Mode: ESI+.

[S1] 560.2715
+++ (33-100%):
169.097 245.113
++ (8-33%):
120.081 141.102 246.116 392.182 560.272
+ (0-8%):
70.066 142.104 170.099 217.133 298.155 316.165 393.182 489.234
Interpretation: [M+H]+ of C27H37N5O8; probably CC(N)C(=O)N1CCCC1C(=O)NC(Cc1ccccc1)C(=O)N1CCCC1C(=O)NC(CCC(=O)O)C(=O)O or a near isomer. Class: Polypeptides. RT 3.5 min.
Structure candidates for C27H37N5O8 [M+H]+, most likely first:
- CC(N)C(=O)N1CCCC1C(=O)NC(Cc1ccccc1)C(=O)N1CCCC1C(=O)NC(CCC(=O)O)C(=O)O: 0.78
- none of these: 0.22
Peak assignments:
- 560.272 C27H38N5O8+ (precursor)
- 316.165 C17H22N3O3+
- 245.113 C10H17N2O5+
- 217.133 C13H17N2O+
- 169.097 C8H13N2O2+
- 141.102 C7H13N2O+
- 120.081 C8H10N+

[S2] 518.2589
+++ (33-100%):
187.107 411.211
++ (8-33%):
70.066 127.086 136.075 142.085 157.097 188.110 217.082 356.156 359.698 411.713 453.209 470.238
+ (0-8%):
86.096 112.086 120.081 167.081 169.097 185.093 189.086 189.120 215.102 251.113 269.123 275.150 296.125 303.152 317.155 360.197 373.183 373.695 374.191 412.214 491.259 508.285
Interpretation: By mass alone: 157.097 C7H13N2O2+, 127.086 C6H11N2O+, 70.066 C4H8N+. No formula scored well. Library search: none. RT 3.5 min.

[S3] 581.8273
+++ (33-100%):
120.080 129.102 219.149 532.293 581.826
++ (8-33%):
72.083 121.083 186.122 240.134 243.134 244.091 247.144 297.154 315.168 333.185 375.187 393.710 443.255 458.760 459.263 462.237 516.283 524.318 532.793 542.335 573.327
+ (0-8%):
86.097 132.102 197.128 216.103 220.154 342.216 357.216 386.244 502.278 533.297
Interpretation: By mass alone: 132.102 C6H14NO2+, 129.102 C6H13N2O+, 120.080 C8H10N+, 86.097 C5H12N+. Commonly read as 120.080 (phenylalanine immonium), though other structures fit. No formula scored well. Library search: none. RT 3.4 min.

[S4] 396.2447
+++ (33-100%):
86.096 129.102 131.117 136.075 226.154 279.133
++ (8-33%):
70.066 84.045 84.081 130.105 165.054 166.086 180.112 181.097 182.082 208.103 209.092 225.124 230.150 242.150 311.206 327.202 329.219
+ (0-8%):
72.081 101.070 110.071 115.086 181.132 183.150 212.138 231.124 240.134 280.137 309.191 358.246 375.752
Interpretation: By mass alone: 166.086 C9H12NO2+, 115.086 C5H11N2O+, 110.071 C5H8N3+, 101.070 C4H9N2O+, 86.096 C5H12N+, 84.081 C5H10N+, 84.045 C4H6NO+, 72.081 C4H10N+, 70.066 C4H8N+. Commonly read as 86.096 (leucine or isoleucine immonium), 84.081 (lysine or pipecolate immonium), 70.066 (proline immonium), though other structures fit. No formula scored well. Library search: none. RT 3.5 min.

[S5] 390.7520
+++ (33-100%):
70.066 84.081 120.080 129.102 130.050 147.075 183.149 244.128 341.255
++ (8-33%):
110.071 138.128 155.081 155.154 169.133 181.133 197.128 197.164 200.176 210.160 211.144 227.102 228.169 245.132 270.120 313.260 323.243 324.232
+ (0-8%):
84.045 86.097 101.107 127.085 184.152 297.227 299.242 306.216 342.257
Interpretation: By mass alone: 155.154 C9H19N2+, 147.075 C5H11N2O3+, 138.128 C9H16N+, 130.050 C5H8NO3+, 120.080 C8H10N+, 110.071 C5H8N3+, 101.107 C5H13N2+, 86.097 C5H12N+, 84.081 C5H10N+, 84.045 C4H6NO+, 70.066 C4H8N+. Commonly read as 120.080 (phenylalanine immonium), 110.071 (histidine immonium), 84.081 (lysine or pipecolate immonium), though other structures fit. No formula scored well. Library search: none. RT 3.4 min.

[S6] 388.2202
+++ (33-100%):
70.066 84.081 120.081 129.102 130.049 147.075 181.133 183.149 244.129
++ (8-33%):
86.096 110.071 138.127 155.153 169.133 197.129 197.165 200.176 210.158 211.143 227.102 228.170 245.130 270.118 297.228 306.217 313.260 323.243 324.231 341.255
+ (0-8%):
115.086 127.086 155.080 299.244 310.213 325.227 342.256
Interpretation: By mass alone: 169.133 C9H17N2O+, 155.153 C9H19N2+, 147.075 C5H11N2O3+, 138.127 C9H16N+, 130.049 C5H8NO3+, 127.086 C6H11N2O+, 120.081 C8H10N+, 115.086 C5H11N2O+, 86.096 C5H12N+, 84.081 C5H10N+, 70.066 C4H8N+. Commonly read as 120.081 (phenylalanine immonium), 84.081 (lysine or pipecolate immonium), 70.066 (proline immonium), though other structures fit. No formula scored well. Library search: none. RT 3.4 min.

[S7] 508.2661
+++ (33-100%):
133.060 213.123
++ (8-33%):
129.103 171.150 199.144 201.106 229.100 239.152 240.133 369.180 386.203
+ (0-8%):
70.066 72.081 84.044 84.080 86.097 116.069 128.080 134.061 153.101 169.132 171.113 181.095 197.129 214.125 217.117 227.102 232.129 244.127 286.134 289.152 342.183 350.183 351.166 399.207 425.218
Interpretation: By mass alone: 129.103 C6H13N2O+, 72.081 C4H10N+. No formula scored well. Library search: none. RT 3.4 min.

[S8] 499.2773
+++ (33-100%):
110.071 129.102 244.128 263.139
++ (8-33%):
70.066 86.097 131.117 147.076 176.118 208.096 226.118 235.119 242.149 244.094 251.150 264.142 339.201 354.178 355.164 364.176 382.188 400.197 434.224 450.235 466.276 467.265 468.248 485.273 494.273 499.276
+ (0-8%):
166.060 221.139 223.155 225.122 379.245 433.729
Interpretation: By mass alone: 147.076 C5H11N2O3+, 110.071 C5H8N3+, 86.097 C5H12N+, 70.066 C4H8N+. Commonly read as 110.071 (histidine immonium), 86.097 (leucine or isoleucine immonium), though other structures fit. No formula scored well. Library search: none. RT 3.5 min.

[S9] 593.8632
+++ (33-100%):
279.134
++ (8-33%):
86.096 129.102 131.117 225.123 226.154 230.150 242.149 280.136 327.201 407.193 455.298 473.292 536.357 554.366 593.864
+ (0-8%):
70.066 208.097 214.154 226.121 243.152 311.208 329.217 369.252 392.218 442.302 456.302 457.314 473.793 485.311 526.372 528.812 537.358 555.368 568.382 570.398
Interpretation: By mass alone: 86.096 C5H12N+, 70.066 C4H8N+. Commonly read as 86.096 (leucine or isoleucine immonium), though other structures fit. No formula scored well. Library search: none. RT 3.4 min.

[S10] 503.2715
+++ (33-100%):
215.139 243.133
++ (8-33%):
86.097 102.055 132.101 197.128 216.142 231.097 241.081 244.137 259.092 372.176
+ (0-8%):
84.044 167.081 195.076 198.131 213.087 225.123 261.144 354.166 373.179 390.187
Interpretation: [M+H]+ of C22H38N4O9; a weak lead is CC(C)CC(N)C(=O)NC(CCC(=O)O)C(=O)NC(CCC(=O)O)C(=O)NC(CC(C)C)C(=O)O or something close to it. Class: Polypeptides. RT 3.4 min.
Structure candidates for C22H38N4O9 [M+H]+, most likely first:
- CC(C)CC(N)C(=O)NC(CCC(=O)O)C(=O)NC(CCC(=O)O)C(=O)NC(CC(C)C)C(=O)O: 0.34
- none of these: 0.66
Peak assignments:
- 372.176 C16H26N3O7+
- 261.144 C11H21N2O5+
- 259.092 C10H15N2O6+
- 243.133 C11H19N2O4+
- 241.081 C10H13N2O5+
- 231.097 C9H15N2O5+
- 215.139 C10H19N2O3+
- 213.087 C9H13N2O4+
- 197.128 C10H17N2O2+
- 132.101 C6H14NO2+
- 102.055 C4H8NO2+
- 86.097 C5H12N+

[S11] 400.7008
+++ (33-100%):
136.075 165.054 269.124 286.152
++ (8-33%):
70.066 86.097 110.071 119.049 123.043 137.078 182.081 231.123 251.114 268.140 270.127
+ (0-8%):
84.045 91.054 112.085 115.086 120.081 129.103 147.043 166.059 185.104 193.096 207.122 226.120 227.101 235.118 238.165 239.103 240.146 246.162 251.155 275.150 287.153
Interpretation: By mass alone: 120.081 C8H10N+, 115.086 C5H11N2O+, 110.071 C5H8N3+, 70.066 C4H8N+. Commonly read as 110.071 (histidine immonium), though other structures fit. No formula scored well. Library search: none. RT 3.4 min.

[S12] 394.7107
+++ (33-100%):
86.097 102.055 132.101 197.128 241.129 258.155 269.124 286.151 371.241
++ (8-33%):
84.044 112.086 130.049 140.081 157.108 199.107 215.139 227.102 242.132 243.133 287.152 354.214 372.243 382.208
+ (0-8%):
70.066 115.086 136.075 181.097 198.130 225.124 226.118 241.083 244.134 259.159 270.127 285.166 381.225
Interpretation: By mass alone: 157.108 C6H13N4O+, 130.049 C5H8NO3+, 115.086 C5H11N2O+, 112.086 C5H10N3+, 102.055 C4H8NO2+, 86.097 C5H12N+, 84.044 C4H6NO+. Commonly read as 86.097 (leucine or isoleucine immonium), 84.044 (glutamate or glutamine fragment), though other structures fit. No formula scored well. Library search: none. RT 3.4 min.

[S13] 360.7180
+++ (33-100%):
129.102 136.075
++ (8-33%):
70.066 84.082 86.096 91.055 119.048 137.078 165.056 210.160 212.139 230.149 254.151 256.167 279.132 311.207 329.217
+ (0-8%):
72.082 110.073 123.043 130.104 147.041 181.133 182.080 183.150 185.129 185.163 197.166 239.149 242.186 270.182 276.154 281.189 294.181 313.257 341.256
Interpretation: By mass alone: 91.055 C7H7+, 86.096 C5H12N+. No formula scored well. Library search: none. RT 3.5 min.

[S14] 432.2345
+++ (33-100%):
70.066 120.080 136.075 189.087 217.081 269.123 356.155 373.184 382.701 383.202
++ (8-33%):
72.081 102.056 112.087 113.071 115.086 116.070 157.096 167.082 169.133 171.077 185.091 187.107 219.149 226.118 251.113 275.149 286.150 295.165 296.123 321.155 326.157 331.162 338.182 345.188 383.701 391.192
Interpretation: By mass alone: 120.080 C8H10N+, 116.070 C5H10NO2+, 115.086 C5H11N2O+, 113.071 C5H9N2O+, 112.087 C5H10N3+, 72.081 C4H10N+. Commonly read as 120.080 (phenylalanine immonium), though other structures fit. No formula scored well. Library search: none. RT 3.4 min.

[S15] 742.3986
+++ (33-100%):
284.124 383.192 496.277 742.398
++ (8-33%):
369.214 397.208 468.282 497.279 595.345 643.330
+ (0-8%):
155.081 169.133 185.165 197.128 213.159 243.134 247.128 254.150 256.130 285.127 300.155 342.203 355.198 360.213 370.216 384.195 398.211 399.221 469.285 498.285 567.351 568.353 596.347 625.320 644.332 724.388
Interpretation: [M+H]+ of C33H55N7O12; a weak lead is CCC(C)C(NC(=O)C(CCC(=O)O)NC(=O)CNC(=O)C1CCCN1C(=O)C(N)C(C)C)C(=O)NC(C(=O)NC(CCC(=O)O)C(=O)O)C(C)C or something close to it. RT 3.5 min.
Structure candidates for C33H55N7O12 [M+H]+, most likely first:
- CCC(C)C(NC(=O)C(CCC(=O)O)NC(=O)CNC(=O)C1CCCN1C(=O)C(N)C(C)C)C(=O)NC(C(=O)NC(CCC(=O)O)C(=O)O)C(C)C: 0.62
- CC(C)CC(NC(=O)C(CCC(=O)O)NC(=O)CNC(=O)C1CCCN1C(=O)C(N)C(C)C)C(=O)NC(C(=O)NC(CCC(=O)O)C(=O)O)C(C)C (in silico): 0.03
- none of these: 0.35
Peak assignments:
- 742.398 C33H56N7O12+ (precursor)
- 383.192 C17H27N4O6+
- 355.198 C16H27N4O5+
- 254.150 C12H20N3O3+
- 213.159 C11H21N2O2+
- 197.128 C10H17N2O2+
- 185.165 C10H21N2O+
- 169.133 C9H17N2O+
- 155.081 C7H11N2O2+

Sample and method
Source given for the study: food metagenome
MS platform: maXis
Extract: ethanol-water (19:1)
Method: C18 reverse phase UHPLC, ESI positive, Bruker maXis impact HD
Material: Cheese_cow_soft_not_bloomy
Setting: solid material, frozen
Title: GFOP - Food - Beverage - Data set 1
Repository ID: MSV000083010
